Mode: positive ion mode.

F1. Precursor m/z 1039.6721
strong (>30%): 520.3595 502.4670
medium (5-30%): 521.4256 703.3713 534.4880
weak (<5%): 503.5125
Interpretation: Best ion formula, uncertain: C52H101N2O14P2+. This ion alone may not settle the call. Much of the strong signal is not assigned to this ion. RT = 81.4 min Energy setting: 35.

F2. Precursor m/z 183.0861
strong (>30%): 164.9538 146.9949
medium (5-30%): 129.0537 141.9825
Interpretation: Best ion formula, uncertain: C6H15O6+. Much of the strong signal is not assigned to this ion. RT = 77.7 min Energy setting: 35.

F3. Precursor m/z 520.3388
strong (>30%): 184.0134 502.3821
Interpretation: Best ion formula, uncertain: C26H51NO7P+. This scan alone may not settle the call. Estimated probability 0.89. RT = 81.6 min Energy setting: 35.

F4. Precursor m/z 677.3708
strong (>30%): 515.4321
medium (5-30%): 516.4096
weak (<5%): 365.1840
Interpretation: Ranked ion formulas (unconfirmed): C35H60NaO7P2+ (score 0.71, explains 80%). The first would be C35H60O7P2 as [M+Na]+. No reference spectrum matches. RT = 79.1 min Energy setting: 35.

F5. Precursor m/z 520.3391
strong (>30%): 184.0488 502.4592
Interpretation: Best ion formula, uncertain: C26H51NO7P+. This scan alone may not settle the call. Estimated probability 0.88. RT = 81.6 min Energy setting: 35.

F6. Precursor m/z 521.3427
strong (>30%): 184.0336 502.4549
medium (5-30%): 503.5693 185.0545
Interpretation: Best ion formula, uncertain: C26H51NO7P+. The selected precursor is its M+1 isotope peak. RT = 81.8 min Energy setting: 35.

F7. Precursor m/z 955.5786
strong (>30%): 478.2321 [C18H42NO9P2+] 936.6619
medium (5-30%): 337.3467 [C23H45O+] 460.2205 937.6140 392.3846 912.1227 623.3797 893.2260 826.7704 938.9614 910.6448 918.8133 868.8078
Interpretation: Tentatively the lipid LPE 18:2 (C23H44NO7P, [2M+H]+). This ion alone may not settle the call. Estimated probability 0.59. RT = 79.6 min Energy setting: 35.

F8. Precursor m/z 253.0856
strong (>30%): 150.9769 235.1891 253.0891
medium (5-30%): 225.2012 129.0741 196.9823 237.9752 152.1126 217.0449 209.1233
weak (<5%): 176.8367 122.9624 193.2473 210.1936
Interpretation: Best ion formula, uncertain: C16H13O3+. This scan alone may not settle the call. Much of the strong signal is not assigned to this ion. RT = 77.9 min Energy setting: 35.

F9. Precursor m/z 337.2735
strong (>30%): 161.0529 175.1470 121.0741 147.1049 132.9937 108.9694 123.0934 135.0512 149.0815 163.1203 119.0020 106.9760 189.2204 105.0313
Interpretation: Best ion formula, uncertain: C21H37O3+. This scan alone may not settle the call. Much of the strong signal is not assigned to this ion. RT = 78.2 min Energy setting: 35.

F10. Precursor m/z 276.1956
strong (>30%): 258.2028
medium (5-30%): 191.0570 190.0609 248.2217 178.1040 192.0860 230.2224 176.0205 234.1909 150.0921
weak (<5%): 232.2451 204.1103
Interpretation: Best ion formula, uncertain: C17H26NO2+. Much of the strong signal is not assigned to this ion. RT = 80.6 min Energy setting: 35.

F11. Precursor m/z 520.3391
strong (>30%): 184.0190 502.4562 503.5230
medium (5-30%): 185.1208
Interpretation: Best ion formula, uncertain: C26H51NO7P+. This scan alone may not settle the call. Much of the strong signal is not assigned to this ion. RT = 81.6 min Energy setting: 35.

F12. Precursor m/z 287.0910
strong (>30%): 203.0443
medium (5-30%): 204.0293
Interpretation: Best ion formula, uncertain: C16H15O5+. This scan alone may not settle the call. Much of the strong signal is not assigned to this ion. RT = 75.2 min Energy setting: 35.

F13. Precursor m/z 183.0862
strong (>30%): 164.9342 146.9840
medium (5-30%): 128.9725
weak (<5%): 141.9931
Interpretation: Best ion formula, uncertain: C6H15O6+. Much of the strong signal is not assigned to this ion. RT = 77.2 min Energy setting: 35.

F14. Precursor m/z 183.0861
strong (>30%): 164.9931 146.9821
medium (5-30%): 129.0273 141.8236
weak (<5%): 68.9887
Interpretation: Best ion formula, uncertain: C6H15O6+. This scan alone may not settle the call. Much of the strong signal is not assigned to this ion. RT = 81.1 min Energy setting: 35.

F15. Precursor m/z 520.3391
strong (>30%): 184.0599 [C8H10NO4+] 502.4531
Interpretation: Tentatively the lipid LPC 18:2 (C26H51NO7P, [M]+). This scan alone may not settle the call. Estimated probability 0.57. RT = 82.3 min Energy setting: 35.

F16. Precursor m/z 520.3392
strong (>30%): 184.0393 [C11H6NO2+] 502.5264
Interpretation: Tentatively the lipid LPC 18:2 (C26H51NO7P, [M]+). Estimated probability 0.54. RT = 82.2 min Energy setting: 35.

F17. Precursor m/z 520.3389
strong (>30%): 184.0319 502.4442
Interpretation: Tentatively the lipid LPC 18:2 (C26H50NO7P, [M+H]+). This scan alone may not settle the call. Estimated probability 0.67. RT = 81.2 min Energy setting: 35.

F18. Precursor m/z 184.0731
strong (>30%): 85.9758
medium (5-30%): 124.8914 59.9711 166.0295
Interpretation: Best ion formula, uncertain: C5H15NO4P+. May be an in-source fragment. Much of the strong signal is not assigned to this ion. RT = 81.5 min Energy setting: 35.

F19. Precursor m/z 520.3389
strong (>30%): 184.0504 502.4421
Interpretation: Best ion formula, uncertain: C26H51NO7P+. This scan alone may not settle the call. Estimated probability 0.88. RT = 81.7 min Energy setting: 35.

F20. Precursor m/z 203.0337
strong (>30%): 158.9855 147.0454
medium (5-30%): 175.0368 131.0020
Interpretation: Best ion formula, uncertain: C11H7O4+. Much of the strong signal is not assigned to this ion. RT = 75.3 min Energy setting: 35.

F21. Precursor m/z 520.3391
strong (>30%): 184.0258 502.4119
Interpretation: Best ion formula, uncertain: C26H51NO7P+. This scan alone may not settle the call. RT = 81.1 min Energy setting: 35.

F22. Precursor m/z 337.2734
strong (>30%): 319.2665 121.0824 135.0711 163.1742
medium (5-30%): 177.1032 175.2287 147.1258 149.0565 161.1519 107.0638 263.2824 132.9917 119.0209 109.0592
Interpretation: Best ion formula, uncertain: C21H37O3+. Much of the strong signal is not assigned to this ion. RT = 79.6 min Energy setting: 35.

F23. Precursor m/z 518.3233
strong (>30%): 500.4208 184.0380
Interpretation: Best ion formula, uncertain: C26H49NO7P+. This scan alone may not settle the call. Much of the strong signal is not assigned to this ion. RT = 77.2 min Energy setting: 35.

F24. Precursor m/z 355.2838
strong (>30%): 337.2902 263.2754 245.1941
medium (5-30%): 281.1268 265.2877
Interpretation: Best ion formula, uncertain: C21H39O4+. This scan alone may not settle the call. Much of the strong signal is not assigned to this ion. RT = 75.9 min Energy setting: 35.

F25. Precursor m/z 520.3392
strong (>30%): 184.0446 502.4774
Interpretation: Best ion formula, uncertain: C26H51NO7P+. This scan alone may not settle the call. RT = 82.1 min Energy setting: 35.

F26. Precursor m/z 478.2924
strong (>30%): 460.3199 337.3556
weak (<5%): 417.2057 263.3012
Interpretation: Best ion formula, uncertain: C23H45NO7P+. This scan alone may not settle the call. Much of the strong signal is not assigned to this ion. RT = 79.5 min Energy setting: 35.

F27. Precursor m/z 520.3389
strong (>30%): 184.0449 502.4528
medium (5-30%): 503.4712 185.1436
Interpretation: Best ion formula, uncertain: C26H51NO7P+. RT = 81.2 min Energy setting: 35.

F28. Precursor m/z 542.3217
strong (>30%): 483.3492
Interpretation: Best ion formula, uncertain: C26H50NNaO7P+. This ion alone may not settle the call. RT = 81.7 min Energy setting: 35.

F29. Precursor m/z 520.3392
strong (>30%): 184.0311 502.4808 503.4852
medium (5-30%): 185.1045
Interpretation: Tentatively the lipid LPC 18:2 (C26H51NO7P, [M]+). Estimated probability 0.62. RT = 82.2 min Energy setting: 35.

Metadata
Listed for the study as a whole: Petroselinum crispum, blank sample
Instrument: LTQ-FT (Thermo Fisher Scientific)
Sample: tissue: root; organism: Petroselinum crispum; cultivar: Paramount; treatment: cultivation shelf grown, 34S labeled
Title: LC-MS analysis of parsley
Repository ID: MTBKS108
